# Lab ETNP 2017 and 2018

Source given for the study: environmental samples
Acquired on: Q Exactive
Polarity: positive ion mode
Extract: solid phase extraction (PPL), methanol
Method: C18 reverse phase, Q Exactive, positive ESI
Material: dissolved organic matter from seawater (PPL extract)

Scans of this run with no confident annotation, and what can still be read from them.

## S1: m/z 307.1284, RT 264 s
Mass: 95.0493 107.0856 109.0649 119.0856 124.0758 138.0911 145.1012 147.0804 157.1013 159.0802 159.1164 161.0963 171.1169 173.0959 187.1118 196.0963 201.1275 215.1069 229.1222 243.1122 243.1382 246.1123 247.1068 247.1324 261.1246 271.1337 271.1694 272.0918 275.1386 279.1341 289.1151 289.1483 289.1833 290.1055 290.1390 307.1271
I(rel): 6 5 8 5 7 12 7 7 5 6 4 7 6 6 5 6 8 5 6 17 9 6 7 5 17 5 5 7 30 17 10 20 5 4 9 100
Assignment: Best ion formula, uncertain: C15H19N2O5+. Estimated probability 0.72.
Peak assignments: 95.0493 C6H7O+ | 107.0856 C8H11+ | 109.0649 C7H9O+ | 119.0856 C9H11+ | 124.0758 C7H10NO+ | 138.0911 C8H12NO+ | 145.1012 C11H13+ | 147.0804 C10H11O+ | 157.1013 C12H13+ | 159.0802 C11H11O+ | 159.1164 C12H15+ | 161.0963 C11H13O+ | 171.1169 C13H15+ | 173.0959 C12H13O+ | 187.1118 C13H15O+ | 196.0963 C10H14NO3+ | 201.1275 C14H17O+ | 215.1069 C14H15O2+ (CH4N2O3 lost) | 243.1122 C14H15N2O2+ (CH2O2 + H2O lost) | 246.1123 C14H16NO3+ (CH3NO2 lost) | 247.1068 C13H15N2O3+ (C2H4O2 lost) | 272.0918 C15H14NO4+ (H2O + NH3 lost) | 279.1341 C14H19N2O4+ (CO lost) | 307.1271 C15H19N2O5+ precursor

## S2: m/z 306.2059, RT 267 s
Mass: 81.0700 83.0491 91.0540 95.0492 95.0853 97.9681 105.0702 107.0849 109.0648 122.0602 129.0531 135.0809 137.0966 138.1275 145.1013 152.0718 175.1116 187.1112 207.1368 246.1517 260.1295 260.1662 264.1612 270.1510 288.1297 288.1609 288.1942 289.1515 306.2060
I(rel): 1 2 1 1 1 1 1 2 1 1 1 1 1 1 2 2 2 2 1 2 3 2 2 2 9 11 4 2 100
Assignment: Precursor loses H2O to 288.1942. Small ions: 145.1013 C11H13+, 138.1275 C9H16N+, 137.0966 C9H13O+, 135.0809 C9H11O+, 122.0602 C7H8NO+, 109.0648 C7H9O+, 107.0849 C8H11+, 105.0702 C8H9+, 95.0853 C7H11+, 95.0492 C6H7O+, 91.0540 C7H7+, 83.0491 C5H7O+, 81.0700 C6H9+.

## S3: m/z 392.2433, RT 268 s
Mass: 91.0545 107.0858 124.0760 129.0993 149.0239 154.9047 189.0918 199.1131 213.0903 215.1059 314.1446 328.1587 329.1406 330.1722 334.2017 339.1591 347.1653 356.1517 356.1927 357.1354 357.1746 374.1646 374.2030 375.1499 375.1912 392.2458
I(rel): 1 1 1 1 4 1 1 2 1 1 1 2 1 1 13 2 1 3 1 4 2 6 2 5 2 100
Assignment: Small ions: 124.0760 C7H10NO+, 107.0858 C8H11+, 91.0545 C7H7+.

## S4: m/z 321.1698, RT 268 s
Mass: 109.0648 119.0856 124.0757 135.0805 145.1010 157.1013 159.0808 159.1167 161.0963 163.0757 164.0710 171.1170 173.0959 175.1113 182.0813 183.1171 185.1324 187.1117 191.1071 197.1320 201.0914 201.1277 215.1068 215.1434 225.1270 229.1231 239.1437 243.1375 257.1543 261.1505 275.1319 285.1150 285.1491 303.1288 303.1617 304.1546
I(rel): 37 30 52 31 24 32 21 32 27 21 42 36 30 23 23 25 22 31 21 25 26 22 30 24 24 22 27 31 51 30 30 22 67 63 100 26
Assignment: Precursor loses 2 H2O to 285.1491, CH2O2 + H2O to 257.1543, C6H10O4 to 175.1113, C6H10O5 to 159.1167. Small ions: 171.1170 C13H15+, 159.1167 C12H15+, 157.1013 C12H13+, 145.1010 C11H13+, 135.0805 C9H11O+, 124.0757 C7H10NO+, 119.0856 C9H11+, 109.0648 C7H9O+.

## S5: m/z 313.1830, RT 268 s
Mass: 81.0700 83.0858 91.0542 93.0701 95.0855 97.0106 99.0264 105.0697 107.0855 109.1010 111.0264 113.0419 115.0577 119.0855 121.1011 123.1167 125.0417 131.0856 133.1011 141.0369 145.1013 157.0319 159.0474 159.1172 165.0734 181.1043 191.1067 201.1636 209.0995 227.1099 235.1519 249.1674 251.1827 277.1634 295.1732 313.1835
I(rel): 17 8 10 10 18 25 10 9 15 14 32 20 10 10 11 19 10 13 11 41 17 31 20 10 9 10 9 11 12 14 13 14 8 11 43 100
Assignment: Best ion formula, uncertain: C17H29O3S+. Estimated probability 0.85.
Peak assignments: 81.0700 C6H9+ | 83.0858 C6H11+ | 91.0542 C7H7+ | 93.0701 C7H9+ | 95.0855 C7H11+ | 97.0106 C5H5S+ | 99.0264 C5H7S+ | 105.0697 C8H9+ | 107.0855 C8H11+ | 109.1010 C8H13+ | 111.0264 C6H7S+ | 113.0419 C6H9S+ | 115.0577 C6H11S+ | 119.0855 C9H11+ | 121.1011 C9H13+ | 123.1167 C9H15+ | 125.0417 C7H9S+ | 131.0856 C10H11+ | 133.1011 C10H13+ | 141.0369 C7H9OS+ | 145.1013 C11H13+ | 157.0319 C7H9O2S+ | 159.0474 C7H11O2S+ | 159.1172 C12H15+ | 165.0734 C10H13S+ | 181.1043 C11H17S+ | 191.1067 C12H15O2+ | 201.1636 C15H21+ | 209.0995 C12H17OS+ | 227.1099 C12H19O2S+ (C5H10O lost) | 235.1519 C15H23S+ (C2H6O3 lost) | 249.1674 C16H25S+ (CH2O2 + H2O lost) | 251.1827 C16H27S+ (CH2O3 lost) | 295.1732 C17H27O2S+ (H2O lost) | 313.1835 C17H29O3S+ precursor

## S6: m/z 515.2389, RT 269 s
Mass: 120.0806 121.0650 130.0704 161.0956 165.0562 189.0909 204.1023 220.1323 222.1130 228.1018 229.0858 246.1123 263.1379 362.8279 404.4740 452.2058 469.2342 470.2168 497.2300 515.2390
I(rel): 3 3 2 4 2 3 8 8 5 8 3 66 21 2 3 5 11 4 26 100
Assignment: Ion C27H35N2O8+, likely [M+H]+ of C27H34N2O8; structure open. Estimated probability 0.86.
Peak assignments: 120.0806 C8H10N+ | 121.0650 C8H9O+ | 161.0956 C11H13O+ | 189.0909 C12H13O2+ | 204.1023 C12H14NO2+ | 220.1323 C13H18NO2+ | 222.1130 C12H16NO3+ | 228.1018 C14H14NO2+ | 246.1123 C14H16NO3+ | 452.2058 C26H30NO6+ (CH5NO2 lost) | 469.2342 C26H33N2O6+ (CH2O2 lost) | 470.2168 C26H32NO7+ (CH3NO lost) | 497.2300 C27H33N2O7+ (H2O lost) | 515.2390 C27H35N2O8+ precursor

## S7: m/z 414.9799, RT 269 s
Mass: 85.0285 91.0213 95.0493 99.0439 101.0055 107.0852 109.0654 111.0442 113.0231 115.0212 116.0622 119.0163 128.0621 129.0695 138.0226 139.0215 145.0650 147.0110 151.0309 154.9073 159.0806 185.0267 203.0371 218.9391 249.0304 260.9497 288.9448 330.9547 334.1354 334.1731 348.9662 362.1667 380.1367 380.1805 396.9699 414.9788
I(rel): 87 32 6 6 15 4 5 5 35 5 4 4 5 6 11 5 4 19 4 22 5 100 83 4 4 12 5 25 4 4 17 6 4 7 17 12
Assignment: Precursor loses H2O to 396.9699. Small ions: 129.0695 C10H9+, 113.0231 C5H5O3+, 111.0442 C6H7O2+, 99.0439 C5H7O2+, 95.0493 C6H7O+, 85.0285 C4H5O2+. Formula candidates: C15H11O10S2+ (score 0.08, explains 82%).

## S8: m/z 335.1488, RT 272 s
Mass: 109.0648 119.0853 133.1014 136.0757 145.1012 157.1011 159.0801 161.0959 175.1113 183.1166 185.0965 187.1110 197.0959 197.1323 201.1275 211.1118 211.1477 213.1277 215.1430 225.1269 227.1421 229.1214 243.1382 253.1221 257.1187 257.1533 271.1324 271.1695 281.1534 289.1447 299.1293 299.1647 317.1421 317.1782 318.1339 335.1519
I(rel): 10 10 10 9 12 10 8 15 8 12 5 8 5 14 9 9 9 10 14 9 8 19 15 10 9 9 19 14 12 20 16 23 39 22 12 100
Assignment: Precursor loses CH2O2 + H2O to 271.1324. Small ions: 157.1011 C12H13+, 145.1012 C11H13+, 136.0757 C8H10NO+, 133.1014 C10H13+, 119.0853 C9H11+, 109.0648 C7H9O+. Commonly read as 136.0757 (tyrosine immonium), though other structures fit.

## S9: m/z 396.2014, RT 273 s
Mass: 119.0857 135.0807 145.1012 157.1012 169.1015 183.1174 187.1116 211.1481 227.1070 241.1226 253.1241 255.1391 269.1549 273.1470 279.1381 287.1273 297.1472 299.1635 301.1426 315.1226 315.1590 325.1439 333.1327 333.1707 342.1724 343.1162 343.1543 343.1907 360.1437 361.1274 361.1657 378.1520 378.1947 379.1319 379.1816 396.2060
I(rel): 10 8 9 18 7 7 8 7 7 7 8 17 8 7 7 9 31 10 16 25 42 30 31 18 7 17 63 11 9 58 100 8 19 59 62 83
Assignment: Small ions: 169.1015 C13H13+, 157.1012 C12H13+, 145.1012 C11H13+, 135.0807 C9H11O+, 119.0857 C9H11+.

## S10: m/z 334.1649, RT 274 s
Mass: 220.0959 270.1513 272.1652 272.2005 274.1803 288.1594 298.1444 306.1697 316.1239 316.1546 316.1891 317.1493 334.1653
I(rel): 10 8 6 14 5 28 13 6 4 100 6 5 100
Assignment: Ion C18H24NO5+, likely [M+H]+ of C18H23NO5; structure open. Estimated probability 0.72.
Peak assignments: 220.0959 C12H14NO3+ | 272.1652 C17H22NO2+ (CH2O3 lost) | 288.1594 C17H22NO3+ (CH2O2 lost) | 298.1444 C18H20NO3+ (2 H2O lost) | 306.1697 C17H24NO4+ (CO lost) | 316.1546 C18H22NO4+ (H2O lost) | 334.1653 C18H24NO5+ precursor

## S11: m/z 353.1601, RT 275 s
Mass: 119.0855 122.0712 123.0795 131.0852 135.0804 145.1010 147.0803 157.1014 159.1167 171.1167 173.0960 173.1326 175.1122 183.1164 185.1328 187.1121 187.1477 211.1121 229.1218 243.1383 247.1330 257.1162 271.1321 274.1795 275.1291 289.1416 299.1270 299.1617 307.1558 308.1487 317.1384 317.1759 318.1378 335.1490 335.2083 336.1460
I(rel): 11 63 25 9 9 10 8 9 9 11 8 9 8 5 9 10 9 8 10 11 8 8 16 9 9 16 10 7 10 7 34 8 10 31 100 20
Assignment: The ion is C18H25O7+. This scan alone may not settle the call.

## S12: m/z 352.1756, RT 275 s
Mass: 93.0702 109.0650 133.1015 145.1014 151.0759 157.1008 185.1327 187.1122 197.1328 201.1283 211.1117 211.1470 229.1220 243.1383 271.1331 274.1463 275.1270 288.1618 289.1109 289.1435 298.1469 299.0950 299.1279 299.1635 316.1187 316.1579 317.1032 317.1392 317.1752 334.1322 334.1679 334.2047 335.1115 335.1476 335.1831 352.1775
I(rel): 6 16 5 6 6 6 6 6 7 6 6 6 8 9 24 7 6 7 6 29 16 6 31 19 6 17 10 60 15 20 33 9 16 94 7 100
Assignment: Ion C18H26NO6+, likely [M+NH4]+ of C18H22O6; structure open. Estimated probability 0.86.
Peak assignments: 93.0702 C7H9+ | 109.0650 C7H9O+ | 133.1015 C10H13+ | 145.1014 C11H13+ | 151.0759 C9H11O2+ | 157.1008 C12H13+ | 185.1327 C14H17+ | 187.1122 C13H15O+ | 197.1328 C15H17+ | 201.1283 C14H17O+ | 211.1117 C15H15O+ | 229.1220 C15H17O2+ | 243.1383 C16H19O2+ | 271.1331 C17H19O3+ (CH7NO3 lost) | 275.1270 C16H19O4+ (C2H7NO2 lost) | 289.1435 C17H21O4+ (CH5NO2 lost) | 299.1279 C18H19O4+ (2 H2O + NH3 lost) | 317.1392 C18H21O5+ (H2O + NH3 lost) | 335.1476 C18H23O6+ (NH3 lost) | 352.1775 C18H26NO6+ precursor

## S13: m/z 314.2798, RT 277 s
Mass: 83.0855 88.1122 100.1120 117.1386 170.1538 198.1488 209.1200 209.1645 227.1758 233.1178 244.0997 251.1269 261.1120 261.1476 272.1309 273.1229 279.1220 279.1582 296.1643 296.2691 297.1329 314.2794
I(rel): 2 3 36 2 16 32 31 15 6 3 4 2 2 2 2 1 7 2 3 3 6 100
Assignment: Ion C17H36N3O2+, likely [M+H]+ of C17H35N3O2; structure open. Estimated probability 0.85.
Peak assignments: 83.0855 C6H11+ | 88.1122 C5H14N+ | 100.1120 C6H14N+ | 117.1386 C6H17N2+ | 170.1538 C10H20NO+ | 198.1488 C11H20NO2+ | 227.1758 C12H23N2O2+ (C5H13N lost) | 296.2691 C17H34N3O+ (H2O lost) | 314.2794 C17H36N3O2+ precursor
Candidates for C17H35N3O2 [M+H]+, with the chance of each: CCCCCNC(=O)CCCCC(=O)NCCCCCCN (in silico): 16% | none of these: 84%

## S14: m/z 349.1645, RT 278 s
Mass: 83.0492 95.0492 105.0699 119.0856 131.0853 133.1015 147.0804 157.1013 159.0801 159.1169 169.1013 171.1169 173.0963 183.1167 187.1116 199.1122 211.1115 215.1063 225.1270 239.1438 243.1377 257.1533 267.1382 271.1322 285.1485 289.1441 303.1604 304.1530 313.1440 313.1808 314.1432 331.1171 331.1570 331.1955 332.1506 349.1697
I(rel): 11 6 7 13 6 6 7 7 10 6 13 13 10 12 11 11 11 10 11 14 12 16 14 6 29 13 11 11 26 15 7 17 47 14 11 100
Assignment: Precursor loses 2 H2O to 313.1440, C2H4O2 to 289.1441, CH2O2 + H2O to 285.1485, C6H12O6 to 169.1013. Small ions: 171.1169 C13H15+, 169.1013 C13H13+, 159.1169 C12H15+, 157.1013 C12H13+, 133.1015 C10H13+, 131.0853 C10H11+, 119.0856 C9H11+, 105.0699 C8H9+, 95.0492 C6H7O+, 83.0492 C5H7O+.

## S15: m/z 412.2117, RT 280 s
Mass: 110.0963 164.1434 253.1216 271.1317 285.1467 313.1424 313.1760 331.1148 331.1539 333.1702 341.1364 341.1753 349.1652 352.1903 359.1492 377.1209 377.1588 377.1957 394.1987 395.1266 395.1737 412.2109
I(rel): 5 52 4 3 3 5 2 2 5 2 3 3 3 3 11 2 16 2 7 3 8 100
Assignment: Best ion formula, uncertain: C24H30NO5+. Estimated probability 0.56.
Peak assignments: 110.0963 C7H12N+ | 164.1434 C11H18N+ | 253.1216 C17H17O2+ | 271.1317 C17H19O3+ | 313.1424 C19H21O4+ (C5H9NO lost) | 331.1539 C19H23O5+ (C5H7N lost) | 333.1702 C19H25O5+ (C5H5N lost) | 341.1753 C21H25O4+ (C3H5NO lost) | 352.1903 C22H26NO3+ (C2H4O2 lost) | 412.2109 C24H30NO5+ precursor

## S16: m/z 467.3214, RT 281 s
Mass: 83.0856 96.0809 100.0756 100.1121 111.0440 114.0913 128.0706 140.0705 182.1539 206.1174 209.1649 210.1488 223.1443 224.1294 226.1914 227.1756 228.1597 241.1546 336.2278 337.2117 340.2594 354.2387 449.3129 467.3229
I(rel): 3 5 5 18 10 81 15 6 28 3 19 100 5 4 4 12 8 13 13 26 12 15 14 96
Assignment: Ion C24H43N4O5+, likely [M+H]+ of C24H42N4O5; structure open. Estimated probability 0.82.
Peak assignments: 96.0809 C6H10N+ | 100.0756 C5H10NO+ | 100.1121 C6H14N+ | 111.0440 C6H7O2+ | 114.0913 C6H12NO+ | 128.0706 C6H10NO2+ | 140.0705 C7H10NO2+ | 182.1539 C11H20NO+ | 209.1649 C12H21N2O+ | 210.1488 C12H20NO2+ | 223.1443 C12H19N2O2+ | 227.1756 C12H23N2O2+ | 228.1597 C12H22NO3+ | 241.1546 C12H21N2O3+ | 336.2278 C18H30N3O3+ | 337.2117 C18H29N2O4+ | 340.2594 C18H34N3O3+ | 354.2387 C18H32N3O4+ | 449.3129 C24H41N4O4+ (H2O lost) | 467.3229 C24H43N4O5+ precursor
